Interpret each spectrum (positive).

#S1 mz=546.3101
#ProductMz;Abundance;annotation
84.0788;0.09;
86.0956;0.23;C5H12N+
101.0720;0.14;
102.0551;0.23;C4H8NO2+
110.0719;0.12;C5H8N3+
120.0811;0.24;C8H10N+
129.0655;0.10;C5H9N2O2+
129.1027;0.26;C6H13N2O+
132.1010;0.13;C6H14NO2+
136.0760;0.25;C8H10NO+
145.0975;0.58;C6H13N2O2+
155.0827;0.13;
157.1350;0.09;
159.0892;0.14;
166.0856;0.12;C9H12NO2+
173.0909;1.00;C7H13N2O3+
173.1261;0.18;
183.0792;0.13;C13H11O+
185.0928;0.15;
187.1432;0.14;C9H19N2O2+
197.1273;0.26;C10H17N2O2+
201.0850;0.22;C6H11N5O3+•
201.1246;0.37;C12H15N3+•
203.1017;0.08;C8H15N2O4+
215.1380;0.57;C10H19N2O3+
216.0983;0.10;
226.1186;0.11;C10H16N3O3+
229.1141;0.11;C5H17N4O6+
229.1544;0.17;C11H21N2O3+
243.1336;0.21;C11H19N2O4+
245.1853;0.15;C12H25N2O3+
263.1438;0.12;
274.1392;0.09;C11H20N3O5+
284.1213;0.09;
302.1346;0.67;C12H20N3O6+
303.1316;0.10;
-> Tentative composition C24H44N5O9+. Estimated probability 0.65. Eluted at 3.4 min.

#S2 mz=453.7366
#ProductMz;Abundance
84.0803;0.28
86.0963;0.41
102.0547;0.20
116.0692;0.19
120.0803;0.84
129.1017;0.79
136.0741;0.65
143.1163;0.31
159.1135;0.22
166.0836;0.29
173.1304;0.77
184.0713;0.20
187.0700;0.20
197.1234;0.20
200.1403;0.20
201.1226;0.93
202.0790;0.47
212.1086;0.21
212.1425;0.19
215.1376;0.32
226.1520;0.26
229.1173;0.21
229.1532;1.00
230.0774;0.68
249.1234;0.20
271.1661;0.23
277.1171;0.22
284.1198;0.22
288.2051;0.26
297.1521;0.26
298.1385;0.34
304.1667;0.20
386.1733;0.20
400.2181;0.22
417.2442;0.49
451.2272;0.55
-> Fragments with one fitting formula: 129.1017 C6H13N2O+, 120.0803 C8H10N+, 102.0547 C4H8NO2+, 86.0963 C5H12N+, 84.0803 C5H10N+. Possible markers: 120.0803 (phenylalanine immonium), 84.0803 (lysine or pipecolate immonium). Eluted at 3.4 min.

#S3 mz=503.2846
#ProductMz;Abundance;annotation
86.0976;0.29;
110.0711;0.25;C5H8N3+
120.0813;0.46;C8H10N+
129.1020;0.56;C6H13N2O+
130.0676;0.24;
132.1038;0.26;
136.0736;0.42;C6H8N4+•
159.0910;0.35;C10H11N2+
166.0862;0.51;C9H12NO2+
171.1132;0.34;C8H15N2O2+
173.1285;0.53;C8H17N2O2+
187.1059;0.39;
197.1302;0.45;
201.1210;0.47;
202.0849;0.26;C12H12NO2+
213.1608;0.27;
215.1384;1.00;C10H19N2O3+
229.1182;0.24;C10H17N2O4+
229.1525;0.57;
237.1255;0.25;C15H15N3+•
242.1475;0.33;
242.1834;0.22;
243.1328;0.39;C11H19N2O4+
244.1287;0.22;C10H18N3O4+
245.1852;0.54;C12H25N2O3+
258.1054;0.24;
259.1001;0.92;
259.1440;0.23;C15H19N2O2+
263.1392;0.81;C14H19N2O3+
272.1310;0.26;C19H16N2+•
327.1671;0.25;C16H25NO6+•
329.1505;0.25;
344.1879;0.26;C23H24N2O+•
354.1707;0.21;C24H22N2O+•
372.1863;0.32;
486.2533;0.23;
-> Tentative composition C26H39N4O6+. Estimated probability 0.68. Eluted at 3.4 min.

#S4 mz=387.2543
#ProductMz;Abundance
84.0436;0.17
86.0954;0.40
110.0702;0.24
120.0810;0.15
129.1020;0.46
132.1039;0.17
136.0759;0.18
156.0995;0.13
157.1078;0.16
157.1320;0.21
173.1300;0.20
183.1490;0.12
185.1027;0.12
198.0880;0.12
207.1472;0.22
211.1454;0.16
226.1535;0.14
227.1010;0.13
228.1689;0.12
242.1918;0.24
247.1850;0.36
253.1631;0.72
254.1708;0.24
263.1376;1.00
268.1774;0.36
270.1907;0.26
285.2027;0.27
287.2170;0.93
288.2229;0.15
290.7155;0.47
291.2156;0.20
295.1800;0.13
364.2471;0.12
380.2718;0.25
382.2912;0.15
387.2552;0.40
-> Fragments with one fitting formula: 157.1078 C6H13N4O+, 129.1020 C6H13N2O+, 120.0810 C8H10N+, 84.0436 C4H6NO+. Possible markers: 120.0810 (phenylalanine immonium), 84.0436 (glutamate or glutamine fragment). Eluted at 3.4 min.

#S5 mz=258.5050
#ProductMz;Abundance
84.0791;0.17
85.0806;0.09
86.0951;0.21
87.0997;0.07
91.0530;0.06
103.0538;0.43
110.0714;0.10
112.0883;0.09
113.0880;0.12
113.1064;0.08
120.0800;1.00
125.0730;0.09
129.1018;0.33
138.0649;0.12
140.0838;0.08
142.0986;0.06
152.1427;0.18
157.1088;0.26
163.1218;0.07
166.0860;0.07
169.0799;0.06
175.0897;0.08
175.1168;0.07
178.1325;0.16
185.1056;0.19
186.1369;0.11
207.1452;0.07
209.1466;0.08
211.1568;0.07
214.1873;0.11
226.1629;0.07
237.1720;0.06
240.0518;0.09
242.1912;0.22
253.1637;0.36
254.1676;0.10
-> No annotation. Eluted at 3.5 min.

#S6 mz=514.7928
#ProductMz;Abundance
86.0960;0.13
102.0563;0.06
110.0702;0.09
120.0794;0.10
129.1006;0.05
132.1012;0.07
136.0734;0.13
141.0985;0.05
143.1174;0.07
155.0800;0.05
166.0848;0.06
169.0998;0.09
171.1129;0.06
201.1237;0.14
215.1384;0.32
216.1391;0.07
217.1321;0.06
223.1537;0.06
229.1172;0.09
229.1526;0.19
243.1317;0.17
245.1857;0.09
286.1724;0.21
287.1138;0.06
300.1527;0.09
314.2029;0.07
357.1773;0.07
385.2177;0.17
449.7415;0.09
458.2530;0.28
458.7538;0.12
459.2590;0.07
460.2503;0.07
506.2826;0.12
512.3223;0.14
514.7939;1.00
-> Fragments with one fitting formula: 171.1129 C8H15N2O2+, 143.1174 C7H15N2O+, 132.1012 C6H14NO2+, 86.0960 C5H12N+. Possible markers: 86.0960 (leucine or isoleucine immonium). Eluted at 3.5 min.

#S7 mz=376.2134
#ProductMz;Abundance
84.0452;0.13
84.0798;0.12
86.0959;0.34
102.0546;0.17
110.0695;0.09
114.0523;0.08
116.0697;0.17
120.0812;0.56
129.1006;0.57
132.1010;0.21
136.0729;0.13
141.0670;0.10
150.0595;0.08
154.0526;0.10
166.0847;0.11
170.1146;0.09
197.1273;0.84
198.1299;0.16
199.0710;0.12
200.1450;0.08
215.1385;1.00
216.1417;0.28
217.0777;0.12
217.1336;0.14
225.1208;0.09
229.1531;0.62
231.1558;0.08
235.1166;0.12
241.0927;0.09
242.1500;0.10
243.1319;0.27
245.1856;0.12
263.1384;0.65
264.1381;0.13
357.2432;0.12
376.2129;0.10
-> Fragments with one fitting formula: 116.0697 C5H10NO2+, 102.0546 C4H8NO2+, 86.0959 C5H12N+. Possible markers: 86.0959 (leucine or isoleucine immonium). Eluted at 3.5 min.

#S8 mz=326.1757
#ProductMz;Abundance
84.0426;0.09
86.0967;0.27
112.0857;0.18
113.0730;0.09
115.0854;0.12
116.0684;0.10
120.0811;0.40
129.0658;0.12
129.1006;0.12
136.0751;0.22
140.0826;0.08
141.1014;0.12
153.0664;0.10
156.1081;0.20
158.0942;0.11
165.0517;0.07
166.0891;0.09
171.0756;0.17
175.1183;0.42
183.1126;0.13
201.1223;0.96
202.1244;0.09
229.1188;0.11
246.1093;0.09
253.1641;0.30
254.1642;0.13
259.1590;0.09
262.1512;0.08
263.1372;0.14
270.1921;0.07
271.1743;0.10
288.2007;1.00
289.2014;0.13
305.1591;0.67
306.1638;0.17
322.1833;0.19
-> Fragments with one fitting formula: 136.0751 C8H10NO+, 86.0967 C5H12N+. Possible markers: 136.0751 (tyrosine immonium), 86.0967 (leucine or isoleucine immonium). Eluted at 3.5 min.

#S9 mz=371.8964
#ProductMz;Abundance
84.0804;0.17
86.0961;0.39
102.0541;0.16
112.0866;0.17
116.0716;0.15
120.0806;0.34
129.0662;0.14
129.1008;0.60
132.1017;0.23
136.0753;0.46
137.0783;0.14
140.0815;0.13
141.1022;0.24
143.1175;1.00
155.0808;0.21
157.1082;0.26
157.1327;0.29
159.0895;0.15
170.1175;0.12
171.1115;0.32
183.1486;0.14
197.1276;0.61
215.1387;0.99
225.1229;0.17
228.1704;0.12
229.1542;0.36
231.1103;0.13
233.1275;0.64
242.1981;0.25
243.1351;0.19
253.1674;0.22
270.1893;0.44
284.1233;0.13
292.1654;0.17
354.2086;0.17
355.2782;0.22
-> Fragments with one fitting formula: 170.1175 C9H16NO2+, 157.1327 C8H17N2O+, 157.1082 C6H13N4O+, 155.0808 C7H11N2O2+, 143.1175 C7H15N2O+, 141.1022 C7H13N2O+, 140.0815 C6H10N3O+, 136.0753 C8H10NO+, 132.1017 C6H14NO2+, 120.0806 C8H10N+, 112.0866 C5H10N3+, 102.0541 C4H8NO2+, 86.0961 C5H12N+, 84.0804 C5H10N+. Possible markers: 136.0753 (tyrosine immonium), 120.0806 (phenylalanine immonium), 86.0961 (leucine or isoleucine immonium). Eluted at 3.5 min.

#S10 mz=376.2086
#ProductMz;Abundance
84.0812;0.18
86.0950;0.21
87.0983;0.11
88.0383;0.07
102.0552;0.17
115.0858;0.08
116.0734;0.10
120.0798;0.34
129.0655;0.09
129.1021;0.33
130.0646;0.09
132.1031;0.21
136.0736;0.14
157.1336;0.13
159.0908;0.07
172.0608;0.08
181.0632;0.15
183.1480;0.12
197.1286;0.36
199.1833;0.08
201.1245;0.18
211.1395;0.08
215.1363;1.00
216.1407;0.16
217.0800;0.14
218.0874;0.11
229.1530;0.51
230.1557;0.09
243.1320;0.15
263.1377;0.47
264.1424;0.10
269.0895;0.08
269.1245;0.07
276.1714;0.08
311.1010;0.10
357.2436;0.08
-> Fragments with one fitting formula: 159.0908 C10H11N2+, 157.1336 C8H17N2O+, 130.0646 C9H8N+, 129.1021 C6H13N2O+, 129.0655 C5H9N2O2+, 115.0858 C5H11N2O+, 102.0552 C4H8NO2+. Eluted at 3.5 min.

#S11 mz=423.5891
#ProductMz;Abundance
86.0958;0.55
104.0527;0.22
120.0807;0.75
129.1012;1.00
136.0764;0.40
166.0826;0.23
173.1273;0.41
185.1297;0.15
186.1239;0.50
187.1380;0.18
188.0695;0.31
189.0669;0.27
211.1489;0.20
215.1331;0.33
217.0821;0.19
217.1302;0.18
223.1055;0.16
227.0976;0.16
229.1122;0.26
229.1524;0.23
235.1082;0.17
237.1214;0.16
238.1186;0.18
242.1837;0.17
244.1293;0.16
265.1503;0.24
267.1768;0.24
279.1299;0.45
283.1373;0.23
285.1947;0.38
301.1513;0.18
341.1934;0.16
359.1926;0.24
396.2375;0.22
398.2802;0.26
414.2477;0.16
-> Fragments with one fitting formula: 120.0807 C8H10N+, 86.0958 C5H12N+. Possible markers: 120.0807 (phenylalanine immonium), 86.0958 (leucine or isoleucine immonium). Eluted at 3.5 min.

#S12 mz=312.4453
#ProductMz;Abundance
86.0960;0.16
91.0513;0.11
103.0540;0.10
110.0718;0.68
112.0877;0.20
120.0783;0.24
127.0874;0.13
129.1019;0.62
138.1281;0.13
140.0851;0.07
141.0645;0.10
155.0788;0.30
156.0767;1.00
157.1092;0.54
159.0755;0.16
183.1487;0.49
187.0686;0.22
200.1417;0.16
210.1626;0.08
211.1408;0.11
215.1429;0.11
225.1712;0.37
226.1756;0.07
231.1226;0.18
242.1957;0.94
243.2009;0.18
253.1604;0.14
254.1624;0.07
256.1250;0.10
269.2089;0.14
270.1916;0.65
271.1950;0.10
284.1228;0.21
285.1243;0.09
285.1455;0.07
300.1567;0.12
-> Fragments with one fitting formula: 103.0540 C8H7+, 86.0960 C5H12N+. Possible markers: 86.0960 (leucine or isoleucine immonium). Eluted at 3.5 min.

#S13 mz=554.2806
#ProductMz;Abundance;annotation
86.0970;0.10;C5H12N+
116.0708;0.11;C5H10NO2+
120.0803;0.15;C8H10N+
129.1028;0.09;C6H13N2O+
136.0742;0.06;
143.0805;0.10;C6H11N2O2+
143.1194;0.06;
161.0913;0.22;C6H13N2O3+
166.0857;0.23;C9H12NO2+
167.0883;0.05;
171.0746;0.09;
173.1278;1.00;C8H17N2O2+
174.1309;0.11;
183.1116;0.05;C9H15N2O2+
189.0871;0.20;C7H13N2O4+
201.1226;0.43;C9H17N2O3+
202.1235;0.05;
215.1393;0.04;C10H19N2O3+
229.1541;0.04;C11H21N2O3+
231.1079;0.05;C8H15N4O4+
249.1229;0.06;C13H17N2O3+
267.1324;0.18;C13H19N2O4+
270.1444;0.18;C12H20N3O4+
288.1550;0.07;C12H22N3O5+
318.1444;0.21;C16H20N3O4+
336.1532;0.09;C16H22N3O5+
353.1819;0.04;C16H25N4O5+
371.1872;0.08;
-> Likely formula C25H39N5O9 ([M+H]+, ion C25H40N5O9+). Estimated probability 0.86. Eluted at 3.5 min.
Chance of each structure for C25H39N5O9 [M+H]+: CC(C)CC(NC(=O)C(N)CO)C(=O)NC(CO)C(=O)NC(C(=O)NC(Cc1ccccc1)C(=O)O)C(C)O (in silico): 0.07; CCC(C)C(NC(=O)C(N)CO)C(=O)NC(CO)C(=O)NC(C(=O)NC(Cc1ccccc1)C(=O)O)C(C)O (in silico): 0.04; something else: 0.89

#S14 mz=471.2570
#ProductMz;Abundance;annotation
86.0950;0.32;
120.0800;0.73;C8H10N+
124.0873;0.18;C6H10N3+
129.1028;0.36;C6H13N2O+
132.1048;0.22;
136.0735;0.82;
159.0896;0.40;
166.0862;0.17;C9H12NO2+
170.0569;0.26;C8H10O4+•
171.1102;0.23;
182.0803;0.17;C9H12NO3+
187.1423;0.18;
190.0688;0.14;
191.0852;0.14;C15H11+
197.1293;0.14;
199.1805;0.24;C11H23N2O+
200.1379;0.33;C9H18N3O2+
201.1233;0.49;C9H17N2O3+
215.1374;1.00;
216.1412;0.19;
228.1323;0.19;C8H16N6O2+•
229.1161;0.59;C8H15N5O3+•
229.1515;0.55;
235.1154;0.18;
243.1345;0.45;C12H15N6+
245.1874;0.17;C15H23N3+•
246.1793;0.14;
247.1259;0.13;
260.1967;0.15;C12H26N3O3+
272.1589;0.18;C12H22N3O4+
363.1908;0.20;
363.6832;0.15;
389.7188;0.20;
390.2244;0.17;
446.2597;0.28;
463.2241;0.14;
-> Tentative composition C20H35N6O7+. This spectrum alone may not be enough to confirm it. Estimated probability 0.54. Eluted at 3.5 min.

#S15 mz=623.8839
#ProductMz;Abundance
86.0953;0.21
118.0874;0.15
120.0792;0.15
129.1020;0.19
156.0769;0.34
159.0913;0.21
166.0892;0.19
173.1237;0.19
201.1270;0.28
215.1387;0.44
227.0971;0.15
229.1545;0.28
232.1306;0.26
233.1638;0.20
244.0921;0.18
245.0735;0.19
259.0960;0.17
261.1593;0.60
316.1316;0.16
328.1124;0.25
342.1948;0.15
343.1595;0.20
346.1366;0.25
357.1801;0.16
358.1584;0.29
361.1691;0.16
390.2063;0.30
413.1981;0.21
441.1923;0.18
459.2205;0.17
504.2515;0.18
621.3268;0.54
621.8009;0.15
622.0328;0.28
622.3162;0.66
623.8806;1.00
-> Fragments with one fitting formula: 159.0913 C10H11N2+, 129.1020 C6H13N2O+. Possible markers: 159.0913 (tryptophan immonium). Eluted at 3.5 min.

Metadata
Organism: Homo sapiens
Instrument: maXis
Preparation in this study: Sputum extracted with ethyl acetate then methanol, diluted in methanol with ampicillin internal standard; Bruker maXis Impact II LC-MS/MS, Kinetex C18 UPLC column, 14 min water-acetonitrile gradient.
Material: sputum
Method: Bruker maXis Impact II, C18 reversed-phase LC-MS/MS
Clinical group: cystic fibrosis
Extract: ethyl acetate and methanol
Dataset: Longitudinal CF Sputum Samples
